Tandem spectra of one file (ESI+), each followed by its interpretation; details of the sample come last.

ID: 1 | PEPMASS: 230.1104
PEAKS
70.066 | 28 C4H8N+ (loss of C5H8N2O4)
97.028 | 10 C5H5O2+ (loss of C4H11N3O2)
98.060 | 12 C5H8NO+ (loss of C4H8N2O3)
114.055 | 14 C5H8NO2+ (loss of C4H8N2O2)
115.062 | 14
139.087 | 12 C7H11N2O+ (loss of C2H5NO3)
142.086 | 100 C7H12NO2+ (loss of C2H4N2O2)
184.107 | 35 C8H14N3O2+ (loss of CH2O2)
184.130 | 11
230.114 | 44 precursor
Assignment: Best ion formula, uncertain: C9H16N3O4+. This spectrum alone may not be enough to confirm it. (p = 0.52). Retention 29 s.

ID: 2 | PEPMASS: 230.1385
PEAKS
70.066 | 33 C4H8N+ (loss of C7H12O4)
96.081 | 10 C6H10N+ (loss of C5H10O4)
114.055 | 13 C5H8NO2+ (loss of C6H12O2)
115.063 | 13
139.087 | 12
141.066 | 11
142.087 | 100 C7H12NO2+ (loss of C4H8O2)
143.089 | 10
159.077 | 10
184.108 | 39
Assignment: Ion C11H20NO4+, likely [M+H]+ of C11H19NO4; structure open. (p = 0.77). Retention 30 s.

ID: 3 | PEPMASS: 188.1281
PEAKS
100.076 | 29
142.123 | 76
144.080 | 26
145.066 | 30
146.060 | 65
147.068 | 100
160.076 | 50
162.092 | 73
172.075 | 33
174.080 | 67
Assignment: Ion C9H18NO3+, likely [M+H]+ of C9H17NO3; structure open. Some main peaks are unassigned, so the spectrum may be mixed. Retention 35 s.

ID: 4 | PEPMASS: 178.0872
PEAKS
115.054 | 10 C9H7+ (loss of CH5NO2)
117.057 | 7
132.055 | 8
132.080 | 12 C9H10N+ (loss of CH2O2)
135.045 | 13 C8H7O2+ (loss of C2H5N)
137.058 | 12 C8H9O2+ (loss of C2H3N)
160.079 | 39
162.055 | 24 C9H8NO2+ (loss of CH4)
163.063 | 35
178.086 | 100 precursor
Assignment: Ion formula C10H12NO2+; adduct and structure open. (p = 1.00). Retention 35 s.

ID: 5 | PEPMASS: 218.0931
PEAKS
72.081 | 52
80.049 | 22 C5H6N+ (loss of C6H6N2O2)
95.060 | 100 C5H7N2+ (loss of C6H5NO2)
107.059 | 17 C6H7N2+ (loss of C5H5NO2)
130.066 | 22 C9H8N+ (loss of C2H4N2O2)
147.091 | 24 C9H11N2+ (loss of C2HNO2)
156.080 | 25
159.074 | 23
174.101 | 80 C10H12N3+ (loss of CO2)
184.075 | 22
Assignment: Best ion formula, uncertain: C11H12N3O2+. This spectrum alone may not be enough to confirm it. (p = 0.71). Retention 36 s.

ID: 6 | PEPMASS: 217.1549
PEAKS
70.066 | 35 C4H8N+ (loss of C6H13NO3)
72.081 | 100 C4H10N+ (loss of C6H11NO3)
95.061 | 52 C5H7N2+ (loss of C5H14O3)
116.070 | 68 C5H10NO2+ (loss of C5H11NO)
129.071 | 14
156.082 | 39
159.070 | 22
174.097 | 41
176.074 | 14
184.076 | 23
Assignment: Best ion formula, uncertain: C10H21N2O3+. (p = 0.80). Retention 36 s.

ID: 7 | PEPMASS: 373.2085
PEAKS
70.065 | 22 C4H8N+
72.081 | 10 C4H10N+
147.076 | 12 C5H11N2O3+
157.098 | 100 C7H13N2O2+
169.135 | 49 C9H17N2O+
185.092 | 54 C8H13N2O3+ (loss of C8H16N2O3)
189.121 | 14 C8H17N2O3+ (loss of C8H12N2O3)
197.131 | 15
216.122 | 10 C10H18NO4+ (loss of C6H11N3O2)
286.176 | 21 C13H24N3O4+ (loss of C3H5NO2)
Assignment: Best ion formula, uncertain: C16H29N4O6+. (p = 0.56). Retention 46 s.

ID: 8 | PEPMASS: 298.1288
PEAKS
120.081 | 53 C8H10N+ (loss of C6H10O6)
122.060 | 47 C7H8NO+ (loss of C7H12O5)
132.080 | 34 C9H10N+ (loss of C5H10O6)
138.056 | 32 C7H8NO2+ (loss of C7H12O4)
216.101 | 22 C13H14NO2+ (loss of CH6O4)
234.112 | 100 C13H16NO3+ (loss of CH2O2 + H2O)
236.131 | 29
252.124 | 46 C13H18NO4+ (loss of CH2O2)
262.106 | 35 C14H16NO4+ (loss of 2 H2O)
280.117 | 29 C14H18NO5+ (loss of H2O)
Assignment: Ion C14H20NO6+, likely [M+H]+ of C14H19NO6; structure open. Class: Carboxylic acids and derivatives. (p = 0.82). Retention 47 s.
Possible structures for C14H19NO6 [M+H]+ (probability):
  O=C(O)C(Cc1ccccc1)NCC(=O)C(O)C(O)CO 39%
  O=C(O)C(Cc1ccccc1)NCC1(O)OCC(O)C1O 20%
  not listed 41%

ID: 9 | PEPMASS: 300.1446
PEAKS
122.060 | 46 C7H8NO+ (loss of C7H14O5)
138.055 | 33 C7H8NO2+ (loss of C7H14O4)
150.055 | 20 C8H8NO2+ (loss of C6H14O4)
168.065 | 19 C8H10NO3+ (loss of C6H12O3)
236.129 | 84 C13H18NO3+ (loss of CH2O2 + H2O)
239.115 | 16
252.123 | 100 C13H18NO4+ (loss of CH4O2)
264.124 | 29 C14H18NO4+ (loss of 2 H2O)
282.134 | 64 C14H20NO5+ (loss of H2O)
300.146 | 47 precursor
Assignment: Best ion formula, uncertain: C14H22NO6+. (p = 0.64). Retention 51 s.

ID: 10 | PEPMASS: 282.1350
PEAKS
105.070 | 37 C8H9+ (loss of C6H11NO5)
115.063 | 72
120.081 | 34 C8H10N+ (loss of C6H10O5)
136.076 | 100 C8H10NO+ (loss of C6H10O4)
158.096 | 45 C11H12N+ (loss of C3H8O5)
181.073 | 47
218.118 | 99 C13H16NO2+ (loss of CH2O2 + H2O)
264.124 | 71 C14H18NO4+ (loss of H2O)
271.013 | 43
273.050 | 46
Assignment: Ion C14H20NO5+, likely [M+H]+ of C14H19NO5; structure open. (p = 0.83). Retention 51 s.
Possible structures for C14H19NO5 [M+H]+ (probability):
  Sanfetrinem, COC1CCCC2C1=C(C(=O)O)N1C(=O)C(C(C)O)C21 42%
  CC(C)(C)OC(=O)NC(Cc1ccc(O)cc1)C(=O)O 12%
  not listed 46%

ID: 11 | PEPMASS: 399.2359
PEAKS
86.096 | 20 C5H12N+
115.086 | 9 C5H11N2O+
116.071 | 30 C5H10NO2+
129.067 | 13 C5H9N2O2+
158.093 | 58 C6H12N3O2+
169.133 | 11 C9H17N2O+
175.120 | 40
197.128 | 81 C10H17N2O2+
198.133 | 10
399.237 | 100 precursor
Assignment: Likely Pyroglutamylisoleucylarginine, CCC(C)C(NC(=O)C1CCC(=O)N1)C(=O)NC(CCCN=C(N)N)C(=O)O or a close isomer (C17H30N6O5, [M+H]+). Class: Polypeptides. (p = 0.90). Retention 83 s.
Possible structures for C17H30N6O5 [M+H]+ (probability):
  CC(C)CC(NC(=O)C1CCC(=O)N1)C(=O)NC(CCCN=C(N)N)C(=O)O 30%
  Pyroglutamylisoleucylarginine, CCC(C)C(NC(=O)C1CCC(=O)N1)C(=O)NC(CCCN=C(N)N)C(=O)O 12%
  not listed 58%

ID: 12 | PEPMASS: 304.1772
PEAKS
86.096 | 30 C5H12N+
98.060 | 14 C5H8NO+
102.093 | 9
120.081 | 13 C8H10N+ (loss of C7H12N4O2)
175.087 | 11 C10H11N2O+ (loss of C5H11N3O)
200.108 | 11 C13H14NO+ (loss of C2H8N4O)
217.133 | 40 C13H17N2O+ (loss of C2H5N3O)
245.128 | 100 C14H17N2O2+ (loss of CH5N3)
246.130 | 15
304.181 | 23
Assignment: Tentatively N=C(N)NCCCC1NC(=O)C(Cc2ccccc2)NC1=O or a related isomer (C15H21N5O2, [M+H]+). Class: Carboxylic acids and derivatives. (p = 0.50). Retention 90 s.
Possible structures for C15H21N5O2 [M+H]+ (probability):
  N=C(N)NCCCC1NC(=O)C(Cc2ccccc2)NC1=O 50%
  not listed 50%

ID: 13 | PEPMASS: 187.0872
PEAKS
115.054 | 13 C9H7+ (loss of C2H4N2O)
117.058 | 5
132.082 | 5 C9H10N+ (loss of C2HNO)
142.066 | 19 C10H8N+ (loss of CH3NO)
145.052 | 6
160.077 | 13 C10H10NO+ (loss of HCN)
170.060 | 53 C11H8NO+ (loss of NH3)
171.058 | 11
172.064 | 30
187.087 | 100 precursor
Assignment: Ion C11H11N2O+, likely [M+H]+ of C11H10N2O; structure open. (p = 0.78). Retention 131 s.

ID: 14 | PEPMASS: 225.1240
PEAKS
134.096 | 100 C9H12N+ (loss of C2H5NO3)
135.097 | 7
140.082 | 40
152.081 | 18
161.108 | 11 C10H13N2+ (loss of CH2O2 + H2O)
164.077 | 6
166.094 | 7
190.097 | 15
208.108 | 47
209.109 | 9
Assignment: Best ion formula, uncertain: C11H17N2O3+. A better scan would help confirm this. (p = 0.89). Retention 137 s.

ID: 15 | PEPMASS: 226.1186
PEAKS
116.071 | 10 C5H10NO2+ (loss of C5H6N2O)
134.097 | 33 C9H12N+ (loss of CH4N2O3)
136.039 | 10 C7H6NO2+ (loss of C3H10N2O)
140.083 | 77 C6H10N3O+ (loss of C4H6O2)
152.081 | 39 C7H10N3O+ (loss of C3H6O2)
178.063 | 12
190.099 | 33 C10H12N3O+ (loss of 2 H2O)
208.108 | 100 C10H14N3O2+ (loss of H2O)
209.111 | 12
226.117 | 14 precursor
Assignment: Best ion formula, uncertain: C10H16N3O3+. (p = 0.77). Retention 139 s.

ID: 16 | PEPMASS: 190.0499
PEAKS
89.038 | 7 C7H5+ (loss of C3H3NO3)
104.049 | 22 C7H6N+ (loss of C3H2O3)
105.044 | 4
116.050 | 24 C8H6N+ (loss of C2H2O3)
134.062 | 4
144.044 | 27 C9H6NO+ (loss of CH2O2)
146.071 | 7
162.055 | 100 C9H8NO2+ (loss of CO)
163.059 | 9
188.093 | 17
Assignment: [M+H]+ of C10H7NO3, probably Kynurenic acid, O=C(O)c1cc(=O)c2ccccc2[nH]1. Class: Quinolines and derivatives. (p = 0.77). Retention 143 s.
Possible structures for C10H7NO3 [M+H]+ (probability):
  Kynurenic acid, O=C(O)c1cc(=O)c2ccccc2[nH]1 77%
  8-hydroxy-2-quinolinecarboxylic acid, O=C(O)c1ccc2cccc(O)c2n1 5%
  not listed 18%

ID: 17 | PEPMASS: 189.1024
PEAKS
131.062 | 4
133.076 | 9 C8H9N2+ (loss of C3H4O)
134.061 | 8 C8H8NO+ (loss of C3H5N)
135.057 | 4
160.064 | 17
161.071 | 100 C9H9N2O+ (loss of C2H4)
162.058 | 7
162.073 | 9
174.079 | 6
189.102 | 34 precursor
Assignment: Ion C11H13N2O+, likely [M+H]+ of C11H12N2O; structure open. (p = 0.82). Retention 148 s.

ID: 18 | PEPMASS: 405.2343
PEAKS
72.082 | 9 C4H10N+
86.096 | 18 C5H12N+
120.079 | 7 C8H10N+
128.106 | 7 C7H14NO+
159.111 | 5 C7H15N2O2+
173.128 | 100 C8H17N2O2+
174.132 | 12
201.123 | 23 C9H17N2O3+
202.126 | 5
205.117 | 11 C8H17N2O4+
Assignment: Tentatively CC(C)CC(NC(=O)C(NC(=O)C(N)CO)C(C)C)C(=O)NC(CO)C(=O)O or a related isomer (C17H32N4O7, [M+H]+). Class: Polypeptides. (p = 0.52). Retention 149 s.

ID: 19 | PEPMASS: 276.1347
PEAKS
120.079 | 13 C8H10N+ (loss of C6H8N2O3)
130.065 | 74 C9H8N+ (loss of C5H10N2O3)
132.082 | 16
144.082 | 27 C10H10N+ (loss of C4H8N2O3)
146.061 | 60 C9H8NO+ (loss of C5H10N2O2)
159.092 | 14 C10H11N2+ (loss of C4H7NO3)
174.055 | 16 C10H8NO2+ (loss of C4H10N2O)
188.070 | 100 C11H10NO2+ (loss of C3H8N2O)
230.139 | 28
261.126 | 16
Assignment: Tentatively Alanyl-tryptophan, CC(N)C(=O)NC(Cc1c[nH]c2ccccc12)C(=O)O or a related isomer (C14H17N3O3, [M+H]+). (p = 0.50). Retention 149 s.
Possible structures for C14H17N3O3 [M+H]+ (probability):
  Alanyl-tryptophan, CC(N)C(=O)NC(Cc1c[nH]c2ccccc12)C(=O)O 37%
  2-(3-aminopropanoylamino)-3-(1H-indol-3-yl)propanoic acid, NCCC(=O)NC(Cc1c[nH]c2ccccc12)C(=O)O (in silico) 5%
  2-(ethylcarbamoylamino)-3-(1H-indol-3-yl)propanoic acid, CCNC(=O)NC(Cc1c[nH]c2ccccc12)C(=O)O 4%
  CNCC(=O)NC(Cc1c[nH]c2ccccc12)C(=O)O 3%
  not listed 51%

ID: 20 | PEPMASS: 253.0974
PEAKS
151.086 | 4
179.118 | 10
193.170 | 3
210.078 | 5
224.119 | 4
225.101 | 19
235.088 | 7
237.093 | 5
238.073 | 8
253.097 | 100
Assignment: Best ion formula, uncertain: C15H13N2O2+. Retention 153 s.

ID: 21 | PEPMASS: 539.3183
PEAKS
147.076 | 20 C5H11N2O3+
169.134 | 18 C9H17N2O+
177.055 | 7 C10H9O3+
182.082 | 16 C9H12NO3+
195.087 | 5
197.129 | 34 C10H17N2O2+
244.129 | 100 C10H18N3O4+
245.133 | 12
285.155 | 5 C12H21N4O4+
539.316 | 14 precursor
Assignment: Tentatively CC(C)C(N)C(=O)N1CCCC1C(=O)NC(C(=O)N1CCCC1C(=O)NC(CCC(N)=O)C(=O)O)C(C)C or a related isomer (C25H42N6O7, [M+H]+). (p = 0.59). Retention 160 s.
Possible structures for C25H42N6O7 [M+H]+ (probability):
  CC(C)C(N)C(=O)N1CCCC1C(=O)NC(C(=O)N1CCCC1C(=O)NC(CCC(N)=O)C(=O)O)C(C)C 59%
  not listed 41%

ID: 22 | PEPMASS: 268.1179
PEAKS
94.065 | 15 C6H8N+ (loss of C7H10O5)
134.061 | 16 C8H8NO+ (loss of C5H10O4)
134.097 | 37 C9H12N+ (loss of C4H6O5)
148.111 | 43 C10H14N+ (loss of C3H4O5)
152.107 | 14 C9H14NO+ (loss of C4H4O4)
164.107 | 36 C10H14NO+ (loss of C3H4O4)
176.107 | 49 C11H14NO+ (loss of C2H4O4)
180.103 | 100 C10H14NO2+ (loss of C3H4O3)
194.117 | 37 C11H16NO2+ (loss of C2H2O3)
222.111 | 21 C12H16NO3+ (loss of CH2O2)
Assignment: Best ion formula, uncertain: C13H18NO5+. (p = 0.88). Retention 163 s.

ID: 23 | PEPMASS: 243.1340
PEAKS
79.055 | 23 C6H7+ (loss of C5H12N2O4)
84.045 | 24 C4H6NO+ (loss of C7H13NO3)
86.096 | 33 C5H12N+ (loss of C6H7NO4)
91.053 | 8 C7H7+ (loss of C4H12N2O4)
96.044 | 31 C5H6NO+ (loss of C6H13NO3)
103.054 | 100 C8H7+ (loss of C3H12N2O4)
104.057 | 14
105.068 | 8 C8H9+ (loss of C3H10N2O4)
107.049 | 44 C7H7O+ (loss of C4H12N2O3)
131.049 | 16 C9H7O+ (loss of C2H12N2O3)
Assignment: Best ion formula, uncertain: C11H19N2O4+. (p = 0.52). Retention 167 s.

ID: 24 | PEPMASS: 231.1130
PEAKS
130.065 | 19 C9H8N+ indolylmethyl (quinolinium)
143.073 | 32
144.079 | 6
154.066 | 10 C11H8N+ (loss of C2H7NO2)
156.080 | 18 C11H10N+ (loss of C2H5NO2)
157.088 | 12
158.096 | 100 C11H12N+ (loss of C2H3NO2)
159.100 | 8
168.081 | 26 C12H10N+ (loss of CH5NO2)
183.092 | 25 C12H11N2+ (loss of CH4O2)
Assignment: [M+H]+ of C13H14N2O2, probably Tetrahydroharman-3-carboxylic acid, CC1NC(C(=O)O)Cc2c1[nH]c1ccccc21. (p = 0.74). Retention 167 s.
Possible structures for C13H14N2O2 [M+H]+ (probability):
  Tetrahydroharman-3-carboxylic acid, CC1NC(C(=O)O)Cc2c1[nH]c1ccccc21 74%
  CC1NCC(C(=O)O)c2c1[nH]c1ccccc21 7%
  not listed 19%

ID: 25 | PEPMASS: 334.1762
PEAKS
70.065 | 61 C4H8N+
86.094 | 9
120.081 | 22 C8H10N+
132.080 | 9 C9H10N+
141.102 | 31 C7H13N2O+ (loss of C10H11NO3)
149.061 | 11 C9H9O2+ (loss of C8H15N3O2)
166.088 | 12 C9H12NO2+ (loss of C8H12N2O2)
169.097 | 15 C8H13N2O2+ (loss of C9H11NO2)
263.138 | 100 C14H19N2O3+ (loss of C3H5NO)
264.144 | 12
Assignment: Likely Ala-Pro-Phe, CC(N)C(=O)N1CCCC1C(=O)NC(Cc1ccccc1)C(=O)O or a close isomer (C17H23N3O4, [M+H]+). (p = 0.71). Retention 168 s.
Possible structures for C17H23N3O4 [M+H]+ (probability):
  Ala-Pro-Phe, CC(N)C(=O)N1CCCC1C(=O)NC(Cc1ccccc1)C(=O)O 71%
  not listed 29%

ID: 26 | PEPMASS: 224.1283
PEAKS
73.030 | 3
110.060 | 100 C6H8NO+ (loss of C6H10O2)
111.063 | 11
124.077 | 3
126.054 | 3
134.062 | 3
140.046 | 4
153.055 | 3
181.050 | 17
224.128 | 54 precursor
Assignment: Best ion formula, uncertain: C12H18NO3+. A better scan would help confirm this. (p = 0.77). Retention 175 s.

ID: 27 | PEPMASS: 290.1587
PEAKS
139.039 | 10 C7H7O3+ (loss of C6H17NO3)
144.082 | 11
146.059 | 21 C9H8NO+ (loss of C4H16O5)
184.133 | 37 C10H18NO2+ (loss of C3H6O4)
194.117 | 12 C11H16NO2+ (loss of C2H8O4)
203.083 | 14
212.128 | 10 C11H18NO3+ (loss of C2H6O3)
230.138 | 51 C11H20NO4+ (loss of C2H4O2)
244.154 | 100 C12H22NO4+ (loss of CH2O2)
245.157 | 10
Assignment: Best ion formula, uncertain: C13H24NO6+. (p = 0.77). Retention 176 s.

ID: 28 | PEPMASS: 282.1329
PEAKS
103.053 | 18 C8H7+ (loss of C6H13NO5)
121.064 | 100 C8H9O+ (loss of C6H11NO4)
122.061 | 21 C7H8NO+ (loss of C7H12O4)
138.055 | 26 C7H8NO2+ (loss of C7H12O3)
148.112 | 21 C10H14N+ (loss of C4H6O5)
161.071 | 30
162.129 | 24 C11H16N+ (loss of C3H4O5)
194.118 | 37 C11H16NO2+ (loss of C3H4O3)
208.133 | 24 C12H18NO2+ (loss of C2H2O3)
236.128 | 28 C13H18NO3+ (loss of CH2O2)
Assignment: Ion C14H20NO5+, likely [M+H]+ of C14H19NO5; structure open. (p = 0.72). Retention 195 s.

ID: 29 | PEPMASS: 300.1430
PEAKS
106.064 | 33 C7H8N+ (loss of C7H14O6)
134.060 | 40 C8H8NO+ (loss of C6H14O5)
138.055 | 100 C7H8NO2+ (loss of C7H14O4)
148.075 | 33 C9H10NO+ (loss of C5H12O5)
152.070 | 39 C8H10NO2+ (loss of C6H12O4)
178.123 | 56 C11H16NO+ (loss of C3H6O5)
190.122 | 62 C12H16NO+ (loss of C2H6O5)
194.117 | 91 C11H16NO2+ (loss of C3H6O4)
208.133 | 73 C12H18NO2+ (loss of C2H4O4)
236.128 | 58 C13H18NO3+ (loss of CH2O2 + H2O)
Assignment: Best ion formula, uncertain: C14H22NO6+. (p = 0.77). Retention 199 s.

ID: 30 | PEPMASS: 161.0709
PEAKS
105.044 | 8 C6H5N2+ (loss of C3H4O)
107.052 | 5
118.053 | 16
131.061 | 10 C8H7N2+ (loss of CH2O)
132.070 | 10
133.075 | 26 C8H9N2+ (loss of CO)
134.059 | 20 C8H8NO+ (loss of HCN)
135.055 | 8 C7H7N2O+ (loss of C2H2)
146.046 | 8
161.071 | 100 precursor
Assignment: Ion C9H9N2O+, likely [M+H]+ of C9H8N2O; structure open. (p = 0.78). Retention 204 s.

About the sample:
Source given for the study: food metagenome
Mass spectrometer: maXis
Preparation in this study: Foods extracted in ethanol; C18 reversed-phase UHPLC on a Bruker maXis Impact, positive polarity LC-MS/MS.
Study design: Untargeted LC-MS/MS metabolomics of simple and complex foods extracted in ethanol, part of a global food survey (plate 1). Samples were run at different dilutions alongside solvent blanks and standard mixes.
Dose: 1x dilution
Method: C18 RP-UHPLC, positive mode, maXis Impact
Extract: ethanol
Material: food
Dataset: FOOD Project - Plate 1
